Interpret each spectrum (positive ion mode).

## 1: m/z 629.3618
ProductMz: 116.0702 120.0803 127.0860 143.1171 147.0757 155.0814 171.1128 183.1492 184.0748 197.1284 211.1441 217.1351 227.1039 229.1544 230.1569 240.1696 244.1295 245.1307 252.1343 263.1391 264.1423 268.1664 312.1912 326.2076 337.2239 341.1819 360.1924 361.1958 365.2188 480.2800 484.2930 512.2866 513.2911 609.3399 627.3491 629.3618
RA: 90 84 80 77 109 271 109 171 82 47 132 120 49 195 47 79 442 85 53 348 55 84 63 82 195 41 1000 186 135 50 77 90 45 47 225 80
assignment: [C5H10NO2+] - [C6H11N2O+] [C7H15N2O+] [C5H11N2O3+] [C7H11N2O2+] [C8H15N2O2+] [C10H19N2O+] [C12H10NO+] [C10H17N2O2+] [C11H19N2O2+] - - [C11H21N2O3+] - [C12H22N3O2+] - - - - - - - - - - - - - - - [C27H38N5O5+] - - - [C32H49N6O7+ (precursor)]
Likely formula C32H48N6O7 ([M+H]+, ion C32H49N6O7+). Retention 332 s.

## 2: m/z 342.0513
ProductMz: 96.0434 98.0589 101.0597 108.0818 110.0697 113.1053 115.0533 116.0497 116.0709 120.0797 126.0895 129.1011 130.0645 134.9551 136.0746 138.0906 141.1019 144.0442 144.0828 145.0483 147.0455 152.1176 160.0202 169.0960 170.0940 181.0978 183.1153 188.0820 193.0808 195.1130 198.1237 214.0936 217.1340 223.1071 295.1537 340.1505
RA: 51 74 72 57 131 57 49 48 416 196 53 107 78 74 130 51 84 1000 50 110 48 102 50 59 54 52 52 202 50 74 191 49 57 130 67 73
Tentative composition C16H12N3O4S+. A better scan would help confirm this. Retention 332 s.

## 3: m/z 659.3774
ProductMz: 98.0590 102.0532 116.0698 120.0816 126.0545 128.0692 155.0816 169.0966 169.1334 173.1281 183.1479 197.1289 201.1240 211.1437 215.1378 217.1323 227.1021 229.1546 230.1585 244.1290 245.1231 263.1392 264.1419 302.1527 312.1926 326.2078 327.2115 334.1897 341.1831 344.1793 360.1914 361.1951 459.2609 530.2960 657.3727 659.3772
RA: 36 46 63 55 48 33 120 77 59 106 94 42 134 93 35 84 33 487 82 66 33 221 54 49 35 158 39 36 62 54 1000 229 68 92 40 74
assignment: - [C4H8NO2+] [C5H10NO2+] - [C6H8NO2+] - [C7H11N2O2+] [C8H13N2O2+] [C9H17N2O+] [C8H17N2O2+] [C10H19N2O+] [C10H17N2O2+] - [C11H19N2O2+] - [C13H17N2O+] - - - - - - - - - - - - - - - - [C24H35N4O5+] - - -
Likely formula C33H50N6O8 ([M+H]+, ion C33H51N6O8+). Class: Polypeptides. Retention 333 s.

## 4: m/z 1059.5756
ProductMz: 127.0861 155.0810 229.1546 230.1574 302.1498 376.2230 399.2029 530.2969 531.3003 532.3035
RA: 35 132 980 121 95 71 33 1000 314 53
Ion formula C54H79N10O12+; adduct and structure open. Some main peaks are unassigned, so the spectrum may be mixed. Retention 336 s.

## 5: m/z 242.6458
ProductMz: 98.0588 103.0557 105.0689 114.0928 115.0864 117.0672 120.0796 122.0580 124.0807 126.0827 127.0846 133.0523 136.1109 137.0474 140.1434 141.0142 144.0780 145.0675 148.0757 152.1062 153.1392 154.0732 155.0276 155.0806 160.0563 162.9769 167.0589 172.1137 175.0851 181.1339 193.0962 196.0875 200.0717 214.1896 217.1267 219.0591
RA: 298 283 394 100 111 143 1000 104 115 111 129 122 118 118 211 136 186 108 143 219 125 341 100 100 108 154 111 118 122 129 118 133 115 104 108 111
No formula scored well. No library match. Retention 337 s.

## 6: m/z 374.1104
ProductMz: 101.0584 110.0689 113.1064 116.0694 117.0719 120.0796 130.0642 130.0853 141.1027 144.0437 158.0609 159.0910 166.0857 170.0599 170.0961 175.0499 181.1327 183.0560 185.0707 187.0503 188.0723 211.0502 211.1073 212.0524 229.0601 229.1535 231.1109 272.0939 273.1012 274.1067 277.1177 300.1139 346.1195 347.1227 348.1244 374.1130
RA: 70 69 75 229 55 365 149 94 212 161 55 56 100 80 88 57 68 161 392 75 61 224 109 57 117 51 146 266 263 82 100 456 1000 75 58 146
Small ions: 116.0694 C5H10NO2+, 113.1064 C6H13N2+. Ranked ion formulas (unconfirmed): C21H16N3O4+, score 0.17. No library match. Retention 338 s.

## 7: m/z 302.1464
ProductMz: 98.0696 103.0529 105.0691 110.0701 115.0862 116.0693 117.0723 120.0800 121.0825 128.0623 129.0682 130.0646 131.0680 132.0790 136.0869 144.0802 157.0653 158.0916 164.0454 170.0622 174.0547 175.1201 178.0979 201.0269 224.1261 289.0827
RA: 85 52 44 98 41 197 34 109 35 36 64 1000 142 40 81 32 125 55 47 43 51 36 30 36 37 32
Small ions: 116.0693 C5H10NO2+. Ranked ion formulas (unconfirmed): C16H20N3O3+, score 0.32. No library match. Retention 340 s.

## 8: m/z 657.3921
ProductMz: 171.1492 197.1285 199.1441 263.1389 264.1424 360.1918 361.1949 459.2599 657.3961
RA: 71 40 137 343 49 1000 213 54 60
assignment: [C9H19N2O+] - [C10H19N2O2+] - - - - [C24H35N4O5+] [C34H53N6O7+ (precursor)]
Likely CC(C)C(N)C(=O)NC(C(=O)NC(C(=O)N1CCCC1C(=O)N1CCCC1C(=O)NC(Cc1ccccc1)C(=O)O)C(C)C)C(C)C or a close isomer (C34H52N6O7, [M+H]+). Retention 341 s.
Possible structures for C34H52N6O7 [M+H]+ (probability): CC(C)C(N)C(=O)NC(C(=O)NC(C(=O)N1CCCC1C(=O)N1CCCC1C(=O)NC(Cc1ccccc1)C(=O)O)C(C)C)C(C)C, p=0.72; other, p=0.28

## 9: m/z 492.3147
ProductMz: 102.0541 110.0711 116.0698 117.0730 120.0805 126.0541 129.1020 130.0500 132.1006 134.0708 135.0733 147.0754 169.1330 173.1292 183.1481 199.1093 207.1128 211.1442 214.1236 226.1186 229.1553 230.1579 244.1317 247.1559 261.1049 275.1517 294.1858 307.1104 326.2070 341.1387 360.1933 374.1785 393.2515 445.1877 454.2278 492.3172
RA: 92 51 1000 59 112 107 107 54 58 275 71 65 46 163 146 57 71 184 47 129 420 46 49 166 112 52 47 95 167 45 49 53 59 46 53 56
Small ions: 116.0698 C5H10NO2+, 102.0541 C4H8NO2+. No formula scored well. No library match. Retention 344 s.

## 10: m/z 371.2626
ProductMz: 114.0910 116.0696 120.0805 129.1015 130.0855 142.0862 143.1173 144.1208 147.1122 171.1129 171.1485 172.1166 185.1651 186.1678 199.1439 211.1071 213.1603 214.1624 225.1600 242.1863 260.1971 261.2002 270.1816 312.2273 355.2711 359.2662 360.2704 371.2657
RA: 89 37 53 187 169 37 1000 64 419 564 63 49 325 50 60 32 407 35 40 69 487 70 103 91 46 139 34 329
assignment: [C6H12NO+] - - [C6H13N2O+] [C6H12NO2+] - [C7H15N2O+] - [C6H15N2O2+] [C8H15N2O2+] [C9H19N2O+] - [C10H21N2O+] - [C10H19N2O2+] - - - - [C17H24N+] [C17H26NO+] - [C18H24NO+] [C21H30NO+ (C2H5NO lost)] - - - [C23H35N2O2+ (precursor)]
Tentative composition C23H35N2O2+. A better scan would help confirm this. Retention 347 s.

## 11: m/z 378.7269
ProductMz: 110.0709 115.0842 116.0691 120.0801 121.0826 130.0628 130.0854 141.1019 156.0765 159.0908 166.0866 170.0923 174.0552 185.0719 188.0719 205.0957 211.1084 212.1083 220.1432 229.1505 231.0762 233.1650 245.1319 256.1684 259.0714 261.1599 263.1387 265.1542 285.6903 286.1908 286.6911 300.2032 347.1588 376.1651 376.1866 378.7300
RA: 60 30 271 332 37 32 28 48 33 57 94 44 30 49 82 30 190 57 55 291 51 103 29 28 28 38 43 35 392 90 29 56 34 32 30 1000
Small ions: 116.0691 C5H10NO2+, 115.0842 C5H11N2O+. No formula scored well. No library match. Retention 348 s.

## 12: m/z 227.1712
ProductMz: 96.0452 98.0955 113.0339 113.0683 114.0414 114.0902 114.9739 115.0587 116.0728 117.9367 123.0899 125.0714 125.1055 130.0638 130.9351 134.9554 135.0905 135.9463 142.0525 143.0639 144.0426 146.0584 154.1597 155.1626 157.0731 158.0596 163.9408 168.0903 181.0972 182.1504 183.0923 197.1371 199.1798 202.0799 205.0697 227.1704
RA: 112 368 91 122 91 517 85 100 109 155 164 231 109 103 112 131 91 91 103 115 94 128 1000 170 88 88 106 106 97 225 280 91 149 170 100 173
assignment: [C5H6NO+] [C6H12N+] [C4H5N2O2+] - - [C6H12NO+] - - - - [C7H11N2+] [C6H9N2O+] [C7H13N2+] - - - - - - - - - [C10H20N+ (C2H3NO2 lost)] - - - - - - - - - [C11H23N2O+ (CO lost)] - - -
Ion formula C12H23N2O2+; adduct and structure open. A better scan would help confirm this. Retention 348 s.

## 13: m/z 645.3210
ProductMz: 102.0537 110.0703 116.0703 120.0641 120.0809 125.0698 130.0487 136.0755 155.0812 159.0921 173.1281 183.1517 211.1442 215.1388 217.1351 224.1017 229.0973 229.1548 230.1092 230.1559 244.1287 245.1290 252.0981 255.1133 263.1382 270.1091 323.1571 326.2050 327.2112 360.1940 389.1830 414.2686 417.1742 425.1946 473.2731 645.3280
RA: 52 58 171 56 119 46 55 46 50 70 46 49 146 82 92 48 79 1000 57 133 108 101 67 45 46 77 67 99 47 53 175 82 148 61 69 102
Small ions: 120.0641 C4H10NO3+, 116.0703 C5H10NO2+, 102.0537 C4H8NO2+. No formula scored well. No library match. Retention 349 s.

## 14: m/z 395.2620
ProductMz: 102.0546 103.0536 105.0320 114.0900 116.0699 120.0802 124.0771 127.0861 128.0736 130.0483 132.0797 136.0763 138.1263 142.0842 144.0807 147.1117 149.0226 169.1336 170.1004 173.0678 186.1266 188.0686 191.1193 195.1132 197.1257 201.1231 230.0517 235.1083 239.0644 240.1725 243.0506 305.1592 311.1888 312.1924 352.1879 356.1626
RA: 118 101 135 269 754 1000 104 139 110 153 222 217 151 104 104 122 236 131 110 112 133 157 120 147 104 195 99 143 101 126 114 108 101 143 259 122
Small ions: 116.0699 C5H10NO2+, 102.0546 C4H8NO2+. Ranked ion formulas (unconfirmed): C20H35N4O4+, score 0.09. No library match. Retention 350 s.

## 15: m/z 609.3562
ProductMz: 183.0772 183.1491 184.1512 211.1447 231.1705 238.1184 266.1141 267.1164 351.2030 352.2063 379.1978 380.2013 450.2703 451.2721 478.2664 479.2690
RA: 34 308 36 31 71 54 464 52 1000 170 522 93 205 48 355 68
assignment: - [C10H19N2O+] - - - - - - - - [C18H27N4O5+] - - - - -
Likely formula C29H48N6O8 ([M+H]+, ion C29H49N6O8+). Retention 355 s.

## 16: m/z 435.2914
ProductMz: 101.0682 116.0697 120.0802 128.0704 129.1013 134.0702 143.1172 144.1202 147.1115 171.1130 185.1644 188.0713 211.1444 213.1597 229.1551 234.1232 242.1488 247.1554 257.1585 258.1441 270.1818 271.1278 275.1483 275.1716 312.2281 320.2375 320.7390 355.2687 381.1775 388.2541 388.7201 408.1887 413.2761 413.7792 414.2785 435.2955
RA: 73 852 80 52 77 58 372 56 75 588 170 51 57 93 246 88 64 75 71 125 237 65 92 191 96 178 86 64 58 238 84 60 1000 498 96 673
Small ions: 116.0697 C5H10NO2+. No formula scored well. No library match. Retention 356 s.

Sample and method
Species: Photorhabdus or Xenorhabdus
Acquired on: impact
Study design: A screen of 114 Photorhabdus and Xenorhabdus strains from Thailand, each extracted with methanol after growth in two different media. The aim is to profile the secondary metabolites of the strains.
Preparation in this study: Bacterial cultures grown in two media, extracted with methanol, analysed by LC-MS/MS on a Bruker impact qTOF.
Sample metadata: extract: methanol; method: Bruker impact qTOF LC-MS/MS; material: bacterial culture extract
Dataset: PhotoXeno Thai screen
Keywords: Thailand, Bacteria, Xenorhabdus, Photorhabdus
Repository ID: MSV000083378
